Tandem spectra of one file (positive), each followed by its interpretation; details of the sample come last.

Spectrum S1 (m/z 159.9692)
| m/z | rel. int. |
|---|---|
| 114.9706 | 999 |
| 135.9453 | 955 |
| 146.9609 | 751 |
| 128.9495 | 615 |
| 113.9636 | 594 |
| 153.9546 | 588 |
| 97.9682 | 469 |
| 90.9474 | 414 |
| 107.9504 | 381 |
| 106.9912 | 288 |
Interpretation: Reads as inorganic or metal-containing ion. Confidence 0.80. Retention time: 15.0 min.

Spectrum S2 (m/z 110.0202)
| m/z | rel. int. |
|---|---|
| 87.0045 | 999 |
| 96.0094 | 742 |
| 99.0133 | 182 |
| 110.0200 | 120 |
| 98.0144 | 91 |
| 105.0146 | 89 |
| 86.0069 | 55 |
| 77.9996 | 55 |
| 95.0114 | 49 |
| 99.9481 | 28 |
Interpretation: Probably not a sample metabolite as such: magnesium adduct ion, MgC2H7O2Na+. A better scan would help confirm this. Confidence 0.80. Retention time: 14.8 min.

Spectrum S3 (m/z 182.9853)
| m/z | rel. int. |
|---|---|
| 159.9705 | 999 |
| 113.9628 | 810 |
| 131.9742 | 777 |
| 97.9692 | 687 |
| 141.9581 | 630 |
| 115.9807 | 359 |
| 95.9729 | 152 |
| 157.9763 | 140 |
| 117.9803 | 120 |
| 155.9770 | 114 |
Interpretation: Reads as inorganic or metal-containing ion. Confidence 0.80. Retention time: 15.0 min.

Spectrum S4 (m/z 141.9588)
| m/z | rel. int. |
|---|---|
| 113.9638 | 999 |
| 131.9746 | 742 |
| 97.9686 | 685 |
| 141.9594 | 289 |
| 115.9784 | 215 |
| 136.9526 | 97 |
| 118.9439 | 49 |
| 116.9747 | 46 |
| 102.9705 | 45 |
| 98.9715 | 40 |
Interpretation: Reads as inorganic or metal-containing ion. Confidence 0.80. Retention time: 14.8 min.

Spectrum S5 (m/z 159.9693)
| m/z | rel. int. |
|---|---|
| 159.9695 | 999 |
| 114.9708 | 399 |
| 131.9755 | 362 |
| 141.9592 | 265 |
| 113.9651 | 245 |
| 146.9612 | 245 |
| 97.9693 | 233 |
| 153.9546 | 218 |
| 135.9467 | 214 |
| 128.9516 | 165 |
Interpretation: Reads as inorganic or metal-containing ion. Confidence 0.80. Retention time: 14.9 min.

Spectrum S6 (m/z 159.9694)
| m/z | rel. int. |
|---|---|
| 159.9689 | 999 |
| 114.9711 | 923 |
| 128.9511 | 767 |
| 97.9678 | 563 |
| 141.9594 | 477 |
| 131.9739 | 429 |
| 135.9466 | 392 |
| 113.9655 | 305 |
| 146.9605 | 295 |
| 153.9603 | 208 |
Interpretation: Reads as inorganic or metal-containing ion. Confidence 0.80. Retention time: 14.8 min.

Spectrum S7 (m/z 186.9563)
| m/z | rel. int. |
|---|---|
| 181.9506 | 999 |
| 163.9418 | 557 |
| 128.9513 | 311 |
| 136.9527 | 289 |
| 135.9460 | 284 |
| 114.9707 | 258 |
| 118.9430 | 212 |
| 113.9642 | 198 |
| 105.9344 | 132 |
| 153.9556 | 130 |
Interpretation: Reads as inorganic or metal-containing ion. Confidence 0.80. Retention time: 15.0 min.

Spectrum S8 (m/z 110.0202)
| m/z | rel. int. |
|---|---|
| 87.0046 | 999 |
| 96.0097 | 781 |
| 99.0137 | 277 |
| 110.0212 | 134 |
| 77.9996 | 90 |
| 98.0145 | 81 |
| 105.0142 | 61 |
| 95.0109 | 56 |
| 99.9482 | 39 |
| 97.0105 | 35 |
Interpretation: Probably not a sample metabolite as such: magnesium adduct ion, MgC2H7O2Na+. A better scan would help confirm this. Confidence 0.80. Retention time: 14.8 min.

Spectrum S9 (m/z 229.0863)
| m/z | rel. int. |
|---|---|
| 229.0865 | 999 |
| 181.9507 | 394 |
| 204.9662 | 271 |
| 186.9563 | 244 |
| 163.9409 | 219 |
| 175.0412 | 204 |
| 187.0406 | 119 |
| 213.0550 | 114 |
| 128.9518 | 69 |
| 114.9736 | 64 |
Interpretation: Likely formula C14H12O3 ([M+H]+, ion C14H13O3+). Some main peaks are unassigned, so the spectrum may be mixed. Retention time: 14.9 min.

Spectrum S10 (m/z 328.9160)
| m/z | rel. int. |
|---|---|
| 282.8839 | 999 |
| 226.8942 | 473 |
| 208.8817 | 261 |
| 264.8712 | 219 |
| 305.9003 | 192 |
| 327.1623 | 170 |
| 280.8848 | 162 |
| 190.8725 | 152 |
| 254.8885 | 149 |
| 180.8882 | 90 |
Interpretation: Reads as inorganic or metal-containing ion. Confidence 0.80. Retention time: 14.9 min.

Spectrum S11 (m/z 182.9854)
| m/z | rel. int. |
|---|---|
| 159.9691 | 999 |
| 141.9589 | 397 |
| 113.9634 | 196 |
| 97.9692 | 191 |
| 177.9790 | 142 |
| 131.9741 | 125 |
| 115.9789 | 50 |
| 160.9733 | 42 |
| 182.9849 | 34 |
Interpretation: Reads as inorganic or metal-containing ion. Confidence 0.80. Retention time: 14.8 min.

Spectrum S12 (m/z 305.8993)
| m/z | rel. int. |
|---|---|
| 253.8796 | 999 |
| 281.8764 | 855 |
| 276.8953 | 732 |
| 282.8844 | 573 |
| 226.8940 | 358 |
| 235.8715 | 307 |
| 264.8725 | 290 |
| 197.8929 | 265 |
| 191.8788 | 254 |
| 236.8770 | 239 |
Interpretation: Reads as inorganic or metal-containing ion. Confidence 0.80. Retention time: 14.9 min.

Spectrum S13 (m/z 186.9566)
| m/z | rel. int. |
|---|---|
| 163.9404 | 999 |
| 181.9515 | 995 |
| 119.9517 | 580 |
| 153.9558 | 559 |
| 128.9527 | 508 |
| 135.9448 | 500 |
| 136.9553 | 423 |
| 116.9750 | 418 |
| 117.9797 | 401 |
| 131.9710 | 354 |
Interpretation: Reads as inorganic or metal-containing ion. Confidence 0.80. Retention time: 15.0 min.

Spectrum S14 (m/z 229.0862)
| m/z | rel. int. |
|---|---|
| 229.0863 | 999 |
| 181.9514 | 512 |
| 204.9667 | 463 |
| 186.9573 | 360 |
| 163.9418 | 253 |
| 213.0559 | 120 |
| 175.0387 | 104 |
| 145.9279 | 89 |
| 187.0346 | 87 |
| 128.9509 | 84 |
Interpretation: Likely formula C14H12O3 ([M+H]+, ion C14H13O3+). Some main peaks are unassigned, so the spectrum may be mixed. Retention time: 14.9 min.

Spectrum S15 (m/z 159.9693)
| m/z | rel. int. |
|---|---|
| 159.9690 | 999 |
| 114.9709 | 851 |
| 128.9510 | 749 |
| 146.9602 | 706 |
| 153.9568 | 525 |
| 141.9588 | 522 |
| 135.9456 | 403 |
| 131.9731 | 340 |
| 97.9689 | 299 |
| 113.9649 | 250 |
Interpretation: Reads as inorganic or metal-containing ion. Confidence 0.80. Retention time: 14.9 min.

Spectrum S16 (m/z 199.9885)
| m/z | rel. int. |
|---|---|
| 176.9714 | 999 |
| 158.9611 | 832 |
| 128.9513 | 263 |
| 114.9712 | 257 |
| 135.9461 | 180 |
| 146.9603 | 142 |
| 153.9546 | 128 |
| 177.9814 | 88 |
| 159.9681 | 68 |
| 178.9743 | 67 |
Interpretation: Reads as inorganic or metal-containing ion. Confidence 0.80. Retention time: 14.9 min.

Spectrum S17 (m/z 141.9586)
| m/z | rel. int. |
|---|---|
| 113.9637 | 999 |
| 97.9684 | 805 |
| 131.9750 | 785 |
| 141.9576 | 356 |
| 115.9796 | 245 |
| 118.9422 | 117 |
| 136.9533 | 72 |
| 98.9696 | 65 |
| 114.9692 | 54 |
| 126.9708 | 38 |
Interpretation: Reads as inorganic or metal-containing ion. Confidence 0.80. Retention time: 14.8 min.

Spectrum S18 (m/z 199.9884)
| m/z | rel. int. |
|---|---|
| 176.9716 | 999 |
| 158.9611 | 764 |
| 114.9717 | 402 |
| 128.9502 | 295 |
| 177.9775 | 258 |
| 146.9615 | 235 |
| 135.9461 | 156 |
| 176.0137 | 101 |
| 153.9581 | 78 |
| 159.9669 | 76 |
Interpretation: Reads as inorganic or metal-containing ion. Confidence 0.80. Retention time: 14.9 min.

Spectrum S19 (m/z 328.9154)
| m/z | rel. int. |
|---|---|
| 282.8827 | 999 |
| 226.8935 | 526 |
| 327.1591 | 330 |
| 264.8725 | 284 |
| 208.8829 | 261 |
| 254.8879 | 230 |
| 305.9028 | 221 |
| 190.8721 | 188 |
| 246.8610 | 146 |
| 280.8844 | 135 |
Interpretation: Reads as inorganic or metal-containing ion. Confidence 0.80. Retention time: 14.9 min.

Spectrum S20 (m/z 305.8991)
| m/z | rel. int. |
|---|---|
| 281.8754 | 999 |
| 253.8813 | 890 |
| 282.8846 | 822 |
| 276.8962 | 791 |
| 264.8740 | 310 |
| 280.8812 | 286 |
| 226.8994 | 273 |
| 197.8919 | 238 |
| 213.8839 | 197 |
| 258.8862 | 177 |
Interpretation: Reads as inorganic or metal-containing ion. Confidence 0.80. Retention time: 14.9 min.

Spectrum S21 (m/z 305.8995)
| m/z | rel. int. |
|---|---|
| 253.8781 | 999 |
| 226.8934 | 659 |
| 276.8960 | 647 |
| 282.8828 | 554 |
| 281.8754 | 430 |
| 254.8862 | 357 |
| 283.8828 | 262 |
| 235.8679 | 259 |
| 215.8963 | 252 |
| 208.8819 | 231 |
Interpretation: Reads as inorganic or metal-containing ion. Confidence 0.80. Retention time: 14.9 min.

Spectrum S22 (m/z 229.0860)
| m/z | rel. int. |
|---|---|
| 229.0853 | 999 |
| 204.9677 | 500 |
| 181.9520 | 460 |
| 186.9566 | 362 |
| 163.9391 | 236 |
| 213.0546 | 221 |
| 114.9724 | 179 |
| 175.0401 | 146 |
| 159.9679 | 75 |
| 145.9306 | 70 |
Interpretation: Likely formula C14H12O3 ([M+H]+, ion C14H13O3+). Some main peaks are unassigned, so the spectrum may be mixed. Retention time: 14.9 min.

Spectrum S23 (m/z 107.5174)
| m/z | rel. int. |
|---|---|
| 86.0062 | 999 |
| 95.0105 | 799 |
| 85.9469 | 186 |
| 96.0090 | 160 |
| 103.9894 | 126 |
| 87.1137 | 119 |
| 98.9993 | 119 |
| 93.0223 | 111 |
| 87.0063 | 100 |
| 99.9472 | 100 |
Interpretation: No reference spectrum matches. No formula scored well. Retention time: 14.8 min.

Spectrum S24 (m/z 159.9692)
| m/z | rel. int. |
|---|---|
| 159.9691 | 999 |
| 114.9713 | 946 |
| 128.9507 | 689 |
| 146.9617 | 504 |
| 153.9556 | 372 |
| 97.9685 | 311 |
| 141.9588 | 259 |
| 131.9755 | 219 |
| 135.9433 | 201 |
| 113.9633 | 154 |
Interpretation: Reads as inorganic or metal-containing ion. Confidence 0.80. Retention time: 14.9 min.

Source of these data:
Source: Citrus sinensis
MS platform: maXis 4G
Preparation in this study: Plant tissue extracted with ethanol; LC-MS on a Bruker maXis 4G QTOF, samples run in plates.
Strain: Hamlin
Health: Sick
Material: Roots
Hlb disease rating: 3.5
Genotype: rootstock: Swingle
Project: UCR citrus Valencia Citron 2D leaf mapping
